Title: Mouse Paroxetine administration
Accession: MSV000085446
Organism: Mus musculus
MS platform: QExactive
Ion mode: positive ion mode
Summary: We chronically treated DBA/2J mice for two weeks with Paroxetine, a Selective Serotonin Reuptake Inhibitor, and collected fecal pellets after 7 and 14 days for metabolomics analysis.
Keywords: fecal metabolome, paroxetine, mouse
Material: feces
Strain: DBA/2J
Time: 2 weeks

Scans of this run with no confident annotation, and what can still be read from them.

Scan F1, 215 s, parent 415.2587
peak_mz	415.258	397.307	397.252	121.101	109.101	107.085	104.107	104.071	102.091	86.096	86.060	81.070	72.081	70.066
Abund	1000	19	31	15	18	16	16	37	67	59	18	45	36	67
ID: Likely formula C22H36N2O4 ([M+Na]+, ion C22H36N2NaO4+). This ion alone may not settle the call.
Peak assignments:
m/z 70.066 C4H8N+
m/z 72.081 C4H10N+
m/z 81.070 C6H9+
m/z 86.060 C4H8NO+
m/z 86.096 C5H12N+
m/z 102.091 C5H12NO+
m/z 104.071 C4H10NO2+
m/z 104.107 C5H14NO+
m/z 107.085 C8H11+
m/z 109.101 C8H13+
m/z 121.101 C9H13+
m/z 415.258 precursor

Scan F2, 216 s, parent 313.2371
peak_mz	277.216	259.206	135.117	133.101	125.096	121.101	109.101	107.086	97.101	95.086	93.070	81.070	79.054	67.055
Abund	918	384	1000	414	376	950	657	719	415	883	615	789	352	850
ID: A weak lead: FA 18:1;O3, C18H34O5, [M+H-H2O]+.
Peak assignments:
m/z 67.055 C5H7+
m/z 79.054 C6H7+
m/z 81.070 C6H9+
m/z 93.070 C7H9+
m/z 95.086 C7H11+
m/z 97.101 C7H13+
m/z 107.086 C8H11+
m/z 109.101 C8H13+
m/z 121.101 C9H13+ loss of C9H20O4
m/z 125.096 C8H13O+ loss of C10H20O3
m/z 133.101 C10H13+ loss of C8H20O4
m/z 135.117 C10H15+ loss of C8H18O4
m/z 259.206 C18H27O+ loss of 3 H2O
m/z 277.216 C18H29O2+ loss of 2 H2O

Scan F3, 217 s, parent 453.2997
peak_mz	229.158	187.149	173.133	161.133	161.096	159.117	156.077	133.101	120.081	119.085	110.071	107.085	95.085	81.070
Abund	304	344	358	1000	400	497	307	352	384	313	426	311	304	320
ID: By mass alone: 173.133 C13H17+, 161.133 C12H17+, 159.117 C12H15+, 133.101 C10H13+, 119.085 C9H11+, 107.085 C8H11+, 95.085 C7H11+, 81.070 C6H9+.

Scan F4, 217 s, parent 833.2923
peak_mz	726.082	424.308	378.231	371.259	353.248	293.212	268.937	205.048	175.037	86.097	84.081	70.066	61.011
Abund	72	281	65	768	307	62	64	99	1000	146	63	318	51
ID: By mass alone: 86.097 C5H12N+, 84.081 C5H10N+, 70.066 C4H8N+. Commonly read as 70.066 (proline immonium), though other structures fit.

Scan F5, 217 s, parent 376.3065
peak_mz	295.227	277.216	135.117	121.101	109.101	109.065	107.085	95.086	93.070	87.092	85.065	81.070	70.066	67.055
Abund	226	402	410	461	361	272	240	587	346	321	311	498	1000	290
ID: Ion formula probably C20H42NO5+. This ion alone may not settle the call.
Peak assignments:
m/z 67.055 C5H7+
m/z 81.070 C6H9+
m/z 85.065 C5H9O+
m/z 93.070 C7H9+
m/z 95.086 C7H11+
m/z 107.085 C8H11+
m/z 109.065 C7H9O+
m/z 109.101 C8H13+
m/z 121.101 C9H13+
m/z 135.117 C10H15+
m/z 277.216 C18H29O2+ loss of C2H13NO3
m/z 295.227 C18H31O3+ loss of C2H11NO2

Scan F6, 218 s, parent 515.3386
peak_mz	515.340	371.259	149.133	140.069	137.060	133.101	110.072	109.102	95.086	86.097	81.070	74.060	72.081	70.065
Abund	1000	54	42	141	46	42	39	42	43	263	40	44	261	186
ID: By mass alone: 149.133 C11H17+, 133.101 C10H13+, 109.102 C8H13+, 95.086 C7H11+, 86.097 C5H12N+, 81.070 C6H9+, 74.060 C3H8NO+, 72.081 C4H10N+, 70.065 C4H8N+. Commonly read as 86.097 (leucine or isoleucine immonium), 70.065 (proline immonium), though other structures fit.

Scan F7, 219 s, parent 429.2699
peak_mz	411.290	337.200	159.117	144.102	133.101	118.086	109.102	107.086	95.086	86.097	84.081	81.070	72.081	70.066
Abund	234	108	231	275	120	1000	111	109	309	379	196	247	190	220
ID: By mass alone: 159.117 C12H15+, 133.101 C10H13+, 118.086 C5H12NO2+, 109.102 C8H13+, 107.086 C8H11+, 95.086 C7H11+, 86.097 C5H12N+, 84.081 C5H10N+, 81.070 C6H9+, 72.081 C4H10N+, 70.066 C4H8N+. Commonly read as 86.097 (leucine or isoleucine immonium), 84.081 (lysine or pipecolate immonium), 70.066 (proline immonium), though other structures fit.

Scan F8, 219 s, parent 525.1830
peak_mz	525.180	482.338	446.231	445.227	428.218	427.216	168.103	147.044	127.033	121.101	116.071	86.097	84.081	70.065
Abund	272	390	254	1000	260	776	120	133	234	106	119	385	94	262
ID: Neutral losses: SO3 to 445.227. By mass alone: 121.101 C9H13+, 116.071 C5H10NO2+, 86.097 C5H12N+, 84.081 C5H10N+, 70.065 C4H8N+. Commonly read as 86.097 (leucine or isoleucine immonium), 70.065 (proline immonium), though other structures fit.

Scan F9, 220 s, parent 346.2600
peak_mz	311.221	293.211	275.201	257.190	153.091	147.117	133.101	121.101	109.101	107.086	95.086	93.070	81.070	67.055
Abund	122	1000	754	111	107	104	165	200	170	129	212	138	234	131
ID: A weak lead: FA 18:2;O3, C18H32O5, [M+NH4]+.
Peak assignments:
m/z 67.055 C5H7+
m/z 81.070 C6H9+
m/z 93.070 C7H9+
m/z 95.086 C7H11+
m/z 107.086 C8H11+
m/z 109.101 C8H13+
m/z 121.101 C9H13+
m/z 133.101 C10H13+
m/z 147.117 C11H15+ loss of C7H21NO5
m/z 153.091 C9H13O2+ loss of C9H23NO3
m/z 257.190 C18H25O+ loss of H11NO4
m/z 275.201 C18H27O2+ loss of H9NO3
m/z 293.211 C18H29O3+ loss of 2 H2O + NH3
m/z 311.221 C18H31O4+ loss of H2O + NH3

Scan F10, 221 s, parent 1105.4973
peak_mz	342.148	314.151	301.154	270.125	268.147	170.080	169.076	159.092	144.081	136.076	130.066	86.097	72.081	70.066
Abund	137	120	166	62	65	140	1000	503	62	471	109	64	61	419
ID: By mass alone: 159.092 C10H11N2+, 144.081 C10H10N+, 136.076 C8H10NO+, 130.066 C9H8N+, 86.097 C5H12N+, 72.081 C4H10N+, 70.066 C4H8N+. Commonly read as 159.092 (tryptophan immonium), 136.076 (tyrosine immonium), 70.066 (proline immonium), though other structures fit.

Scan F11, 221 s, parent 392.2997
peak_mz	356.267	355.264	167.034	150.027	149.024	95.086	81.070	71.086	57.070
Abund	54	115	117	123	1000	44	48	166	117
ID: By mass alone: 71.086 C5H11+, 57.070 C4H9+.

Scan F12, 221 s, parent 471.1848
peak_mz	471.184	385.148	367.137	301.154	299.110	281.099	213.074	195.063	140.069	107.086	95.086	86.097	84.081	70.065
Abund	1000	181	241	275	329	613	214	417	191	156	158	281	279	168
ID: By mass alone: 107.086 C8H11+, 95.086 C7H11+, 86.097 C5H12N+, 84.081 C5H10N+, 70.065 C4H8N+. Commonly read as 86.097 (leucine or isoleucine immonium), 84.081 (lysine or pipecolate immonium), 70.065 (proline immonium), though other structures fit.

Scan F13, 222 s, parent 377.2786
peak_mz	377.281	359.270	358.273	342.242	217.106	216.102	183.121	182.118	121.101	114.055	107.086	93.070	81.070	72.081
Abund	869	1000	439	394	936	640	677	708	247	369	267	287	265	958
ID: Ion formula probably C22H37N2O3+. This scan alone may not settle the call.
Peak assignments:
m/z 72.081 C4H10N+
m/z 81.070 C6H9+
m/z 93.070 C7H9+
m/z 107.086 C8H11+
m/z 114.055 C5H8NO2+
m/z 121.101 C9H13+
m/z 182.118 C10H16NO2+ loss of C12H21NO
m/z 342.242 C22H32NO2+ loss of H2O + NH3
m/z 359.270 C22H35N2O2+ loss of H2O
m/z 377.281 precursor

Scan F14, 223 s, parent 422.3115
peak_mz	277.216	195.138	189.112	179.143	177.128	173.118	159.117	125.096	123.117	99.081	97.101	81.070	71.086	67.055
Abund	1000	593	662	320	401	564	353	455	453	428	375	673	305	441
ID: Probably MG 18:1;O3, C21H40O7, as [M+NH4]+.
Peak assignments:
m/z 67.055 C5H7+
m/z 71.086 C5H11+
m/z 81.070 C6H9+
m/z 97.101 C7H13+
m/z 99.081 C6H11O+
m/z 123.117 C9H15+
m/z 125.096 C8H13O+
m/z 159.117 C12H15+
m/z 173.118 C9H17O3+
m/z 177.128 C12H17O+
m/z 179.143 C12H19O+
m/z 189.112 C9H17O4+
m/z 195.138 C12H19O2+
m/z 277.216 C18H29O2+ loss of C3H15NO5

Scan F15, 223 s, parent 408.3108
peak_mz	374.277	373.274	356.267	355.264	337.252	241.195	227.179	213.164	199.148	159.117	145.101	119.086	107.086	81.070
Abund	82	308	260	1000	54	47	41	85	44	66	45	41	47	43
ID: [M+NH4]+ of C24H38O4; a weak lead is 7alpha-hydroxy-3-oxo-5beta-cholan-24-oate, CC(CCC(=O)O)C1CCC2C3C(O)CC4CC(=O)CCC4(C)C3CCC12C or something close to it.
Candidates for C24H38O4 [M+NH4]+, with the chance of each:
Apocholic acid, CC(CCC(=O)O)C1CCC2=C3CCC4CC(O)CCC4(C)C3CC(O)C21C (30%)
7alpha-hydroxy-3-oxo-5beta-cholan-24-oate, CC(CCC(=O)O)C1CCC2C3C(O)CC4CC(=O)CCC4(C)C3CCC12C (12%)
not listed (58%)
Peak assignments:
m/z 81.070 C6H9+
m/z 107.086 C8H11+
m/z 119.086 C9H11+
m/z 145.101 C11H13+
m/z 159.117 C12H15+
m/z 199.148 C15H19+
m/z 213.164 C16H21+ loss of C8H21NO4
m/z 337.252 C24H33O+ loss of H9NO3
m/z 355.264 C24H35O2+ loss of 2 H2O + NH3
m/z 373.274 C24H37O3+ loss of H2O + NH3

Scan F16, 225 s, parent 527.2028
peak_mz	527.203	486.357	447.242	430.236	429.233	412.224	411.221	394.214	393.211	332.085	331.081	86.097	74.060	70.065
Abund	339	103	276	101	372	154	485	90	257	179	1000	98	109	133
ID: By mass alone: 86.097 C5H12N+, 74.060 C3H8NO+, 70.065 C4H8N+.

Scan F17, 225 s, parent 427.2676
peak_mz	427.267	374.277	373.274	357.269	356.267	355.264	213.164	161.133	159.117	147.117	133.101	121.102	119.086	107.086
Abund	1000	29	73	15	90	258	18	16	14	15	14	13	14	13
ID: The ion is C21H40NaO7+. This ion alone may not settle the call.

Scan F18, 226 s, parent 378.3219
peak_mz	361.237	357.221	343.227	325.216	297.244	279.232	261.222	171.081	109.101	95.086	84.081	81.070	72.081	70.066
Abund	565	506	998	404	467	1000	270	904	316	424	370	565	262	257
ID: Ion formula probably C20H44NO5+. This scan alone may not settle the call.
Peak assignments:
m/z 81.070 C6H9+
m/z 95.086 C7H11+
m/z 109.101 C8H13+
m/z 261.222 C18H29O+ loss of C2H15NO4
m/z 279.232 C18H31O2+ loss of C2H13NO3
m/z 297.244 C18H33O3+ loss of C2H11NO2

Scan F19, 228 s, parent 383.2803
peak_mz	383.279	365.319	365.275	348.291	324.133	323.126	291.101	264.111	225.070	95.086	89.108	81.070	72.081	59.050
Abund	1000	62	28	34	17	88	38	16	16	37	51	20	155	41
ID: By mass alone: 95.086 C7H11+, 89.108 C4H13N2+, 81.070 C6H9+, 72.081 C4H10N+, 59.050 C3H7O+.

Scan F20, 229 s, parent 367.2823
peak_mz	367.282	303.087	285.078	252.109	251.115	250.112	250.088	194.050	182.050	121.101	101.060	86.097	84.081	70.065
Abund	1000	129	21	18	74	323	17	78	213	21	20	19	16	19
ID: By mass alone: 121.101 C9H13+, 101.060 C5H9O2+, 86.097 C5H12N+, 84.081 C5H10N+, 70.065 C4H8N+.

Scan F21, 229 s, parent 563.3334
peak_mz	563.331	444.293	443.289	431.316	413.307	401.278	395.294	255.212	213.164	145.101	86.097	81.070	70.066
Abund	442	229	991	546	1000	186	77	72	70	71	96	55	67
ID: By mass alone: 145.101 C11H13+, 86.097 C5H12N+, 81.070 C6H9+, 70.066 C4H8N+.

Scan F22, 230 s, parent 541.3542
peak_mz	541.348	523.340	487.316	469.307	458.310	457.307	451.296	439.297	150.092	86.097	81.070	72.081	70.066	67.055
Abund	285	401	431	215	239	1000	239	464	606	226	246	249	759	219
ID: By mass alone: 150.092 C9H12NO+, 86.097 C5H12N+, 81.070 C6H9+, 72.081 C4H10N+, 70.066 C4H8N+, 67.055 C5H7+. Commonly read as 86.097 (leucine or isoleucine immonium), 70.066 (proline immonium), though other structures fit.

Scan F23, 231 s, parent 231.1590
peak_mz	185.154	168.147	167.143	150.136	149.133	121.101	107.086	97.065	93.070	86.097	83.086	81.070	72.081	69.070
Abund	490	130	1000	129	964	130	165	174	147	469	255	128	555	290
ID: Neutral losses: CH2O2 to 185.154, CH2O2 + H2O to 167.143. By mass alone: 86.097 C5H12N+, 83.086 C6H11+, 81.070 C6H9+, 72.081 C4H10N+, 69.070 C5H9+. Commonly read as 86.097 (leucine or isoleucine immonium), though other structures fit.

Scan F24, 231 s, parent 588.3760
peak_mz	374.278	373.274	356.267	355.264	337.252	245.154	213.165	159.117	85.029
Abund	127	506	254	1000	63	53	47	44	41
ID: Likely formula C30H50O10 ([M+NH4]+, ion C30H54NO10+). Some main peaks are unassigned, so the spectrum may be mixed.

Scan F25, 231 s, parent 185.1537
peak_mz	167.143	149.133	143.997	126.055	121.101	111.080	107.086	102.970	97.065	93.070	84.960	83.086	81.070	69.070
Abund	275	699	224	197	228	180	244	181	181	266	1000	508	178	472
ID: The ion is C11H21O2+.
Peak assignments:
m/z 69.070 C5H9+ loss of C6H12O2
m/z 81.070 C6H9+ loss of C5H12O2
m/z 83.086 C6H11+ loss of C5H10O2
m/z 93.070 C7H9+ loss of C4H12O2
m/z 97.065 C6H9O+ loss of C5H12O
m/z 107.086 C8H11+ loss of C3H10O2
m/z 111.080 C7H11O+ loss of C4H10O
m/z 121.101 C9H13+ loss of C2H8O2
m/z 149.133 C11H17+ loss of 2 H2O
m/z 167.143 C11H19O+ loss of H2O

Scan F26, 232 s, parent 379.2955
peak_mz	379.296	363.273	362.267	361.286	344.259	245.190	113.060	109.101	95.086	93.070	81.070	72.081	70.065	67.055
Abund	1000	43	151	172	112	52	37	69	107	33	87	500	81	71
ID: Likely formula C22H38N2O3 ([M+H]+, ion C22H39N2O3+).
Peak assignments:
m/z 67.055 C5H7+
m/z 70.065 C4H8N+
m/z 72.081 C4H10N+
m/z 81.070 C6H9+
m/z 93.070 C7H9+
m/z 95.086 C7H11+
m/z 109.101 C8H13+
m/z 113.060 C6H9O2+
m/z 245.190 C17H25O+ loss of C5H14N2O2
m/z 344.259 C22H34NO2+ loss of H2O + NH3
m/z 361.286 C22H37N2O2+ loss of H2O
m/z 379.296 precursor

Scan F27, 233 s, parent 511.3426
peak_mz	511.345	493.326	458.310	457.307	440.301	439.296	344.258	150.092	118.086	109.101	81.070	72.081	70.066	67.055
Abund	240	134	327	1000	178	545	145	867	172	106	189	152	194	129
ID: By mass alone: 118.086 C5H12NO2+, 109.101 C8H13+, 81.070 C6H9+, 72.081 C4H10N+, 70.066 C4H8N+, 67.055 C5H7+. Commonly read as 70.066 (proline immonium), though other structures fit.

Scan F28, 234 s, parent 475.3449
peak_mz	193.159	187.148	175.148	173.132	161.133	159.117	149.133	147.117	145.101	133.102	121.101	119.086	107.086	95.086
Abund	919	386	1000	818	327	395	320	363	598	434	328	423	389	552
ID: By mass alone: 173.132 C13H17+, 161.133 C12H17+, 159.117 C12H15+, 149.133 C11H17+, 147.117 C11H15+, 145.101 C11H13+, 133.102 C10H13+, 121.101 C9H13+, 119.086 C9H11+, 107.086 C8H11+, 95.086 C7H11+.

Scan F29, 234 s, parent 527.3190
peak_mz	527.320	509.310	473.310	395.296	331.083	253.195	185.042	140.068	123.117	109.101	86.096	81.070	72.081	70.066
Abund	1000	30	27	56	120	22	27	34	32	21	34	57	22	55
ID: Ion formula probably C24H43N6O7+. The call may need more than this one scan.
Peak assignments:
m/z 70.066 C4H8N+
m/z 72.081 C4H10N+
m/z 81.070 C6H9+
m/z 86.096 C5H12N+
m/z 109.101 C8H13+
m/z 123.117 C9H15+
m/z 140.068 C5H8N4O+•
m/z 253.195 C19H25+
m/z 395.296 C16H39N6O5+ loss of C8H4O2
m/z 473.310 C21H41N6O6+ loss of C3H2O
m/z 509.310 C24H41N6O6+ loss of H2O
m/z 527.320 precursor
